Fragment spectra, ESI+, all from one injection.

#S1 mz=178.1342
44.051;79% <C2H6N+>
53.039;10% <C4H5+>
56.051;28% <C3H6N+>
65.039;17% <C5H5+>
67.057;34%
70.064;35% <C4H8N+>
71.066;15%
78.035;23% <C5H4N+>
80.051;27%
91.055;27% <C7H7+ (loss of C3H9N3)>
93.057;23%
94.065;12% <C6H8N+ (loss of C4H8N2)>
96.081;26% <C6H10N+ (loss of C4H6N2)>
107.063;17%
108.083;38%
117.057;8%
121.076;29% <C7H9N2+ (loss of C3H7N)>
122.093;18%
123.093;26%
133.079;20%
134.094;8%
135.095;45%
137.109;25% <C8H13N2+ (loss of C2H3N)>
144.088;10%
148.089;12%
149.110;16%
176.116;15%
178.133;100% <precursor>
Ion formula probably C10H16N3+. Estimated probability 0.77. RT = 4.4 min

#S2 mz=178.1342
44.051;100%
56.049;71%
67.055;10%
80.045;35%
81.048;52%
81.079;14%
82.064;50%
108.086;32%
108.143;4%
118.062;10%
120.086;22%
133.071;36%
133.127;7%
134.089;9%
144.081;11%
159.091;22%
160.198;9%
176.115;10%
Ion formula probably C10H16N3+. This scan alone may not settle the call. Some main peaks are unassigned, so the spectrum may be mixed. RT = 5.0 min

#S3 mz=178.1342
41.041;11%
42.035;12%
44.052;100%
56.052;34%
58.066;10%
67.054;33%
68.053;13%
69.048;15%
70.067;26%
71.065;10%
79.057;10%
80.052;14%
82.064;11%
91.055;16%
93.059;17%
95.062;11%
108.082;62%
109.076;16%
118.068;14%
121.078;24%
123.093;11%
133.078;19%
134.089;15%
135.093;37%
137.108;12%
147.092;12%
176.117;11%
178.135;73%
Ion formula probably C10H16N3+. RT = 4.5 min

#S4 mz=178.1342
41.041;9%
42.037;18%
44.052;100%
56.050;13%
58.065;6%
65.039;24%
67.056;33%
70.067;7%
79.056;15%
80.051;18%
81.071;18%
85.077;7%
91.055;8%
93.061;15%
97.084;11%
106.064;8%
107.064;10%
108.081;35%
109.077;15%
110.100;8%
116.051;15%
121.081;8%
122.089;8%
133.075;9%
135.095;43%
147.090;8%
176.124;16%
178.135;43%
C10H16N3+; most likely C10H15N3 as [M+H]+. No structure assigned. Some main peaks are unassigned, so the spectrum may be mixed. RT = 4.4 min

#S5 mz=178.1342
44.050;100% <C2H6N+>
56.048;12% <C3H6N+>
80.051;24% <C5H6N+ (loss of C5H10N2)>
80.082;6%
93.055;17%
94.066;43% <C6H8N+ (loss of C4H8N2)>
108.080;13% <C7H10N+ (loss of C3H6N2)>
110.083;18%
123.005;12%
135.090;26%
135.111;10%
135.150;6%
162.097;25%
Ion formula probably C10H16N3+. This scan alone may not settle the call. Estimated probability 0.73. RT = 5.1 min

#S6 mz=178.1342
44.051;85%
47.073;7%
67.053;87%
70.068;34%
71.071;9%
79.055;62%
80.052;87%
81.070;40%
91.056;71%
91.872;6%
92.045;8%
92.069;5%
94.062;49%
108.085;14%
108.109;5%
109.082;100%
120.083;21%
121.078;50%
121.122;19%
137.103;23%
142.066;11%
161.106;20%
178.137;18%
Ion formula probably C10H16N3+. This scan alone may not settle the call. Some main peaks are unassigned, so the spectrum may be mixed. RT = 4.9 min

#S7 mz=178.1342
41.040;13%
42.037;11%
44.052;100%
56.051;27% <C3H6N+>
65.038;10% <C5H5+>
67.056;21%
68.050;10% <C4H6N+>
70.068;24%
71.064;10%
79.055;11% <C6H7+ (loss of C4H9N3)>
80.050;28% <C5H6N+ (loss of C5H10N2)>
84.072;10%
91.055;15% <C7H7+ (loss of C3H9N3)>
93.058;13%
94.070;9%
95.064;9%
97.077;10% <C5H9N2+ (loss of C5H7N)>
106.067;15%
108.082;51% <C7H10N+ (loss of C3H6N2)>
109.081;15%
121.075;19% <C7H9N2+ (loss of C3H7N)>
123.093;8% <C7H11N2+ (loss of C3H5N)>
133.077;9% <C8H9N2+ (loss of C2H7N)>
134.083;10%
135.092;51% <C8H11N2+ (loss of C2H5N)>
137.109;15% <C8H13N2+ (loss of C2H3N)>
176.119;18%
178.135;52% <precursor>
C10H16N3+; most likely C10H15N3 as [M+H]+. No structure assigned. Estimated probability 0.94. RT = 4.6 min

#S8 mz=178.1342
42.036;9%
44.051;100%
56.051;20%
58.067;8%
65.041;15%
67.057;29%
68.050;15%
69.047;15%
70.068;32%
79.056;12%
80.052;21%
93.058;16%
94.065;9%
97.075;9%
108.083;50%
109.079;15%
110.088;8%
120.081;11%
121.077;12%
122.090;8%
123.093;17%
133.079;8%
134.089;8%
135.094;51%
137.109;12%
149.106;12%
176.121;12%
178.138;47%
C10H16N3+; most likely C10H15N3 as [M+H]+. No structure assigned. Some main peaks are unassigned, so the spectrum may be mixed. RT = 4.5 min

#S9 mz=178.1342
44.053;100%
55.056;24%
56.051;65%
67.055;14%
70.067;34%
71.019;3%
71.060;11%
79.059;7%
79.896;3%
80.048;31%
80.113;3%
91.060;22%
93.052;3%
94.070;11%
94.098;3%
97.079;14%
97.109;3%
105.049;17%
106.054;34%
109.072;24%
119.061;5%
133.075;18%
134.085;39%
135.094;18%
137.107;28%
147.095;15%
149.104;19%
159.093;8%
Ion formula probably C10H16N3+. This scan alone may not settle the call. Some main peaks are unassigned, so the spectrum may be mixed. RT = 4.9 min

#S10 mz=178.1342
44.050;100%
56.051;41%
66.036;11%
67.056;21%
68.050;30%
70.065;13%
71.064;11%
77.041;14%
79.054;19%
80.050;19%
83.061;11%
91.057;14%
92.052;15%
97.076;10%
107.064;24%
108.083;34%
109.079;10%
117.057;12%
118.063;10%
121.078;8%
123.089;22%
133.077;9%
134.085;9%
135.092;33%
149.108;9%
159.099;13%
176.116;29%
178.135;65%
C10H16N3+; most likely C10H15N3 as [M+H]+. No structure assigned. RT = 4.8 min

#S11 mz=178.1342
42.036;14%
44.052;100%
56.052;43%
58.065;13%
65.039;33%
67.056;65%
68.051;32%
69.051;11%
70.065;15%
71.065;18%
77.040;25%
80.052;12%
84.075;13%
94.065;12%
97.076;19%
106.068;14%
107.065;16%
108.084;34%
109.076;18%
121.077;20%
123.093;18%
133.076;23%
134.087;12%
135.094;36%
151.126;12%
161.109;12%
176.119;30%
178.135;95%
Composition C10H16N3+; not identified further. This scan alone may not settle the call. Some main peaks are unassigned, so the spectrum may be mixed. RT = 4.7 min

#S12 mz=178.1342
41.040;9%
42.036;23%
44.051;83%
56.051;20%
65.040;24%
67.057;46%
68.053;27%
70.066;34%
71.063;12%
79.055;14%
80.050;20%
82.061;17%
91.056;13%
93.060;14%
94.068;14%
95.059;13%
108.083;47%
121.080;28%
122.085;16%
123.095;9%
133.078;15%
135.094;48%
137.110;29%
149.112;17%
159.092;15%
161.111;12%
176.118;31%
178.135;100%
Composition C10H16N3+; not identified further. Some main peaks are unassigned, so the spectrum may be mixed. RT = 4.7 min

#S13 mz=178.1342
41.041;11%
42.035;20% <C2H4N+>
44.052;100%
56.050;23% <C3H6N+>
58.068;8%
65.039;9% <C5H5+>
67.055;44% <C5H7+>
68.051;16% <C4H6N+>
70.067;39% <C4H8N+>
71.074;10%
77.038;8% <C6H5+>
79.056;15% <C6H7+ (loss of C4H9N3)>
80.053;21%
81.070;10% <C6H9+ (loss of C4H7N3)>
92.050;8% <C6H6N+ (loss of C4H10N2)>
94.067;20%
97.078;13%
108.081;70% <C7H10N+ (loss of C3H6N2)>
109.080;17%
121.077;19% <C7H9N2+ (loss of C3H7N)>
122.086;16%
123.095;9%
133.075;13% <C8H9N2+ (loss of C2H7N)>
135.092;36% <C8H11N2+ (loss of C2H5N)>
137.107;9% <C8H13N2+ (loss of C2H3N)>
159.096;8%
176.117;17%
178.135;62% <precursor>
C10H16N3+; most likely C10H15N3 as [M+H]+. No structure assigned. Estimated probability 0.93. RT = 4.6 min

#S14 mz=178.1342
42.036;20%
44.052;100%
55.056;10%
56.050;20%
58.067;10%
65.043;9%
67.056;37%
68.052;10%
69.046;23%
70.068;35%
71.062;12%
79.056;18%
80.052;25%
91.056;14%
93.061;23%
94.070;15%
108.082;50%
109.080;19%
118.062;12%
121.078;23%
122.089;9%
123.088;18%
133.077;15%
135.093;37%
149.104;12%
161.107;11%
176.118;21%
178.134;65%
C10H16N3+; most likely C10H15N3 as [M+H]+. No structure assigned. Some main peaks are unassigned, so the spectrum may be mixed. RT = 4.4 min

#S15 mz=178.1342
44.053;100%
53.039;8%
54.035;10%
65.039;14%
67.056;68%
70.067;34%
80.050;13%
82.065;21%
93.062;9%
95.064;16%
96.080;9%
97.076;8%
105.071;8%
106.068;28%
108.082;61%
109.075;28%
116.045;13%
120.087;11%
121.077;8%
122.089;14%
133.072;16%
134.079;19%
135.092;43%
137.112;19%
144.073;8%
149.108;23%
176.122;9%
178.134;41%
C10H16N3+; most likely C10H15N3 as [M+H]+. No structure assigned. Some main peaks are unassigned, so the spectrum may be mixed. RT = 4.8 min

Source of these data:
Species: Colostethus imbricolus
Mass spectrometer: 6520 Quadrupole Time-of-Flight LC/MS
This injection: material: skin; method: 30 min gradient
Title: Colostethus imbricolus - SBCN column
Tags: TTX, Dendrobatoidea, Poison frogs, Alkaloids
